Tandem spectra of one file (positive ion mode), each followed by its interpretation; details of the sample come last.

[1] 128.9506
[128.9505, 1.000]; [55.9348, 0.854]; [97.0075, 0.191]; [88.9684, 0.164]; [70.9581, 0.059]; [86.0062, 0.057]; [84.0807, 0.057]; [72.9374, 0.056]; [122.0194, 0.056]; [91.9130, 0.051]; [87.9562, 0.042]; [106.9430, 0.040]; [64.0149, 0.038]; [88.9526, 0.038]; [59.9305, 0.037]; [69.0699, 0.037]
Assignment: Likely inorganic or metal-containing ion. Retention time: 3.8 min.

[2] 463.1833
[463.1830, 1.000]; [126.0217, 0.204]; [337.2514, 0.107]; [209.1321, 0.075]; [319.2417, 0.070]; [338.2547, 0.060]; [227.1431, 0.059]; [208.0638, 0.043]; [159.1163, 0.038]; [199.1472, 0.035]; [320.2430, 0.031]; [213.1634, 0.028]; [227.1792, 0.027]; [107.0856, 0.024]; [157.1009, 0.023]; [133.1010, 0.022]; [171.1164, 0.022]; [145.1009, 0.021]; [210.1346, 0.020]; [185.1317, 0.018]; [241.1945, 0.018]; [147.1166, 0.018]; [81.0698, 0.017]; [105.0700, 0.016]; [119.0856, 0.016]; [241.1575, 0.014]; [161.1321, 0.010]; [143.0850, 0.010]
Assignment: [M+Na]+ of C24H28N2O6, probably Diferuloyl putrescine, COc1cc(C=CC(=O)NCCCCNC(=O)C=Cc2ccc(O)c(OC)c2)ccc1O. Class: Cinnamic acids and derivatives. Another ion of the same compound would help confirm this. Retention time: 3.8 min.

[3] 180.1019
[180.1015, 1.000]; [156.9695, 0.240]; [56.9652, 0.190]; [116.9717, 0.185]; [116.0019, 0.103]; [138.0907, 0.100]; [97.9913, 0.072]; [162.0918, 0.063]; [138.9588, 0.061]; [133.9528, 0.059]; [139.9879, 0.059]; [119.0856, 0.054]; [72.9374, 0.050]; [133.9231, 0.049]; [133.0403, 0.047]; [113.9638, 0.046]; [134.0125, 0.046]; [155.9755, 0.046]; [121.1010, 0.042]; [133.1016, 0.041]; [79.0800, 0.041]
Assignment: Precursor loses H2O to 162.0918, C2H2O to 138.0907. Tentative composition C10H14NO2+. A better scan would help confirm this. Retention time: 3.8 min.

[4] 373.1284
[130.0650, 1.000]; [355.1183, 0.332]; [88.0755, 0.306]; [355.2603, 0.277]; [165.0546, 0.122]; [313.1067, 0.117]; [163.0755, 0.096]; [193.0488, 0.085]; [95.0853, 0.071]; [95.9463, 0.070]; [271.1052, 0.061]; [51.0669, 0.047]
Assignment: Precursor loses H2O to 355.1183, C2H4O2 to 313.1067. Candidate ion formulas, none certain: C21H17N4O3+ (75% of fragment height). Under C21H17N4O3+: assigned ions: 355.1183 C21H15N4O2+, 165.0546 C9H9O3+, 130.0650 C9H8N+. Retention time: 3.8 min.

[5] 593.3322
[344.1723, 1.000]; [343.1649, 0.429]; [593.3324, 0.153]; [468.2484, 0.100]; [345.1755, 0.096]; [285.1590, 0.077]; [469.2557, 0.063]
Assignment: Fragments: 468.2484 C26H34N3O5+, 343.1649 C19H23N2O4+, 285.1590 C17H21N2O2+. C33H45N4O6+; most likely C33H44N4O6 as [M+H]+. No structure assigned. Class: Tetrapyrroles and derivatives. Retention time: 3.8 min.
Possible structures for C33H44N4O6 [M+H]+ (probability): 0.16 CCC1=C(C)C(Cc2[nH]c(C=C3N=C(CC4NC(=O)C(C)C4CC)C(C)=C3CCC(=O)O)c(CCC(=O)O)c2C)NC1=O (in silico); 0.84 not listed

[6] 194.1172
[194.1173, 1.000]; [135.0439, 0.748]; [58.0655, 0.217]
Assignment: Precursor loses C3H9N to 135.0439. Fragments: 135.0439 C8H7O2+, 58.0655 C3H8N+. [M]+ of C11H16NO2; a weak lead is (4-carboxyphenyl)methyl-trimethylazanium, C[N+](C)(C)Cc1ccc(C(=O)O)cc1 or something close to it. Retention time: 3.9 min.
Possible structures for C11H16NO2 [M]+ (probability): 0.49 (4-carboxyphenyl)methyl-trimethylazanium, C[N+](C)(C)Cc1ccc(C(=O)O)cc1; 0.06 (3-carboxyphenyl)methyl-trimethylazanium, C[N+](C)(C)Cc1cccc(C(=O)O)c1; 0.45 not listed

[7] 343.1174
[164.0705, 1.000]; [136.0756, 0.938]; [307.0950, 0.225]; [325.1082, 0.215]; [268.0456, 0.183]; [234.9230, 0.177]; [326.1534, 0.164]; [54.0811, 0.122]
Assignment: Precursor loses H2O to 325.1082. Tentative composition C19H19O6+. A better scan would help confirm this. Retention time: 3.9 min.

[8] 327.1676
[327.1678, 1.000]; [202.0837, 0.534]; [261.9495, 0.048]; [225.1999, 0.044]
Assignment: C17H24N2NaO3+; most likely C17H24N2O3 as [M+Na]+. No structure assigned. Retention time: 3.9 min.

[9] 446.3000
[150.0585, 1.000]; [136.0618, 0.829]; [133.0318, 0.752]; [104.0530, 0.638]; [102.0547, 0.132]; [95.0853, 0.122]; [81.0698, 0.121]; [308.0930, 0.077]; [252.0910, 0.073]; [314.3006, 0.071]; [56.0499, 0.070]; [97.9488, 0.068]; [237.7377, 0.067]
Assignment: Small ions: 136.0618 C5H6N5+, 102.0547 C4H8NO2+, 95.0853 C7H11+, 81.0698 C6H9+, 56.0499 C3H6N+. Retention time: 3.9 min.

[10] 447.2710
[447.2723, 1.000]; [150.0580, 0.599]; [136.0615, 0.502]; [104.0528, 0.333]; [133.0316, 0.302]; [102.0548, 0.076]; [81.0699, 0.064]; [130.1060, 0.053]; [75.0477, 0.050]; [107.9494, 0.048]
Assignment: Tentative composition C24H40NaO6+. A better scan would help confirm this. Some main peaks are unassigned, so the spectrum may be mixed. Retention time: 4.0 min.

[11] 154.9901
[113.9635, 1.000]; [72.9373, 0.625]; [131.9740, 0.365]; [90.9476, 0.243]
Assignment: Likely inorganic or metal-containing ion. Retention time: 4.0 min.

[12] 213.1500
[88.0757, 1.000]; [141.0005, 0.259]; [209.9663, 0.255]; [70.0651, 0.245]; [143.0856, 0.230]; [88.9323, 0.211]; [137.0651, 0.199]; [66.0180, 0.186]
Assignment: Small ions: 143.0856 C11H11+. Retention time: 4.0 min.

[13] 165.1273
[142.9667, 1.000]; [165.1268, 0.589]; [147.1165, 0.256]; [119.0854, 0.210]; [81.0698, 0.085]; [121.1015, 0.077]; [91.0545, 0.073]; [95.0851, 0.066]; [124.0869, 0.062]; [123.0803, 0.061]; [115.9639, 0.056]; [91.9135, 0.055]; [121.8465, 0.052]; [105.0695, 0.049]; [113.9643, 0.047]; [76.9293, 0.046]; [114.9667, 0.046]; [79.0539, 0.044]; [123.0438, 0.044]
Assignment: Precursor loses H2O to 147.1165, C2H6O to 119.0854. Fragments: 147.1165 C11H15+, 119.0854 C9H11+, 81.0698 C6H9+. Ion formula C11H17O+; adduct and structure open. Retention time: 4.1 min.

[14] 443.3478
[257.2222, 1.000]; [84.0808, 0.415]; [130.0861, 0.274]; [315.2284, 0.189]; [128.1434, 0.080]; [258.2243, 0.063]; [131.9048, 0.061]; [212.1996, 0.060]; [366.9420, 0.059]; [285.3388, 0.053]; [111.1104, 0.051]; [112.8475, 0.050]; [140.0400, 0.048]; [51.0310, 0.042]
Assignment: Tentative composition C24H47N2O5+. A better scan would help confirm this. Retention time: 4.1 min.

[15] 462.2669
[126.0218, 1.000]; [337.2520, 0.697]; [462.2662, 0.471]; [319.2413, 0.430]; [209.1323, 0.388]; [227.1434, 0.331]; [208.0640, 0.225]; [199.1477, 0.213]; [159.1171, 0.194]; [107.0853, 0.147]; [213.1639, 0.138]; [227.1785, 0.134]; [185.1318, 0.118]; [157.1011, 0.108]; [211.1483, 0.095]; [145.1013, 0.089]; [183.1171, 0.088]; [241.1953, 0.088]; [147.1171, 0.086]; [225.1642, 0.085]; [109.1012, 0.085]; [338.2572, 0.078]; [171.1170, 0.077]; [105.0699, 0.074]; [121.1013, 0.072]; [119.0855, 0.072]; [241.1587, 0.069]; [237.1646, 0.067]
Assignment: Peaks explained: 337.2520 C24H33O+, 319.2413 C24H31+, 126.0218 C2H8NO3S+. Tentative composition C26H40NO4S+. Retention time: 4.1 min.

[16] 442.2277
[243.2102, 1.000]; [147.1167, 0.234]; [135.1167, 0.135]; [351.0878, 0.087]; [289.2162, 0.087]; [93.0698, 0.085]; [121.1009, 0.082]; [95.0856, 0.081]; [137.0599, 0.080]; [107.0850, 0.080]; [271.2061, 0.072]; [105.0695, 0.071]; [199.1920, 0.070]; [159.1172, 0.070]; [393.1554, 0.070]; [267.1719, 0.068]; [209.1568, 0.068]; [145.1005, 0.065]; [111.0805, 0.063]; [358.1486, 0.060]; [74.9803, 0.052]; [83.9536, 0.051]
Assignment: Small ions: 147.1167 C11H15+, 135.1167 C10H15+, 121.1009 C9H13+, 95.0856 C7H11+, 93.0698 C7H9+. Retention time: 4.2 min.

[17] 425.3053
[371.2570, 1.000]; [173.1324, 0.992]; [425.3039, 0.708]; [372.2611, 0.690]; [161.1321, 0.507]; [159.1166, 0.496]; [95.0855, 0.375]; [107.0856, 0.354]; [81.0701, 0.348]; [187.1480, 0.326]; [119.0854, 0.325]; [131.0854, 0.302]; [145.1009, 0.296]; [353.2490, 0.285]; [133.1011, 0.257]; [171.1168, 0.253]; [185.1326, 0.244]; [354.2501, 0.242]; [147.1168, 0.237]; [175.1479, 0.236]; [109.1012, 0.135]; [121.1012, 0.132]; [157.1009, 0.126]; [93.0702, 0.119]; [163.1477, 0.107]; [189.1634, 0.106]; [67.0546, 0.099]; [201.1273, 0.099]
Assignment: Peaks explained: 371.2570 C24H35O3+, 173.1324 C13H17+. Tentative composition C28H41O3+. Retention time: 4.2 min.

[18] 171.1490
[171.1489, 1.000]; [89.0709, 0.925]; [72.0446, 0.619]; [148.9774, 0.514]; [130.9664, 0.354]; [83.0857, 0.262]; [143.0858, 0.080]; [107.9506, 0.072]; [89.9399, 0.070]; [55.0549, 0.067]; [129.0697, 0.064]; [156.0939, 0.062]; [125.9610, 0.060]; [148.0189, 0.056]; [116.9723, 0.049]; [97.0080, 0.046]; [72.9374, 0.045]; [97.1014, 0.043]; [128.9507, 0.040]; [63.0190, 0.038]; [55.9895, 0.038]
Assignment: Assigned ions: 89.0709 C3H9N2O+, 72.0446 C3H6NO+. [M+H]+ of C9H18N2O; best candidate, uncertain: 3-Cyclohexyl-1,1-dimethylurea, CN(C)C(=O)NC1CCCCC1. Retention time: 4.2 min.
Possible structures for C9H18N2O [M+H]+ (probability): 0.59 3-Cyclohexyl-1,1-dimethylurea, CN(C)C(=O)NC1CCCCC1; 0.41 not listed

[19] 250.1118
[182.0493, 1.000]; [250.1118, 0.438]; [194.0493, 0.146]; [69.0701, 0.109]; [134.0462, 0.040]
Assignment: Precursor loses C4H8 to 194.0493, C5H8 to 182.0493. Fragment formulas: 194.0493 C7H8N5S+, 182.0493 C6H8N5S+, 134.0462 C5H4N5+, 69.0701 C5H9+. [M+H]+ of C11H15N5S; best candidate, uncertain: N-(3-methylbut-2-enyl)-2-methylsulfanyl-7H-purin-6-amine, CSc1nc(NCC=C(C)C)c2[nH]cnc2n1. Retention time: 4.2 min.
Possible structures for C11H15N5S [M+H]+ (probability): 0.62 N-(3-methylbut-2-enyl)-2-methylsulfanyl-7H-purin-6-amine, CSc1nc(NCC=C(C)C)c2[nH]cnc2n1; 0.38 not listed

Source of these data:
Organism: Mus musculus
Acquired on: Q Exactive
Material: stool
Sleep: ad libitum
Treatment: MV
Method: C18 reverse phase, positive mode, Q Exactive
Latitude and longitude as deposited: 42.06 N, 87.67 W
Time: necropsy
Extract: methanol-water (1:1)
Strain: C57BL/6N
Dataset: ONR Primary - Stool
Tags: sleep, GNPS, ONR, Stool, Metabolomics
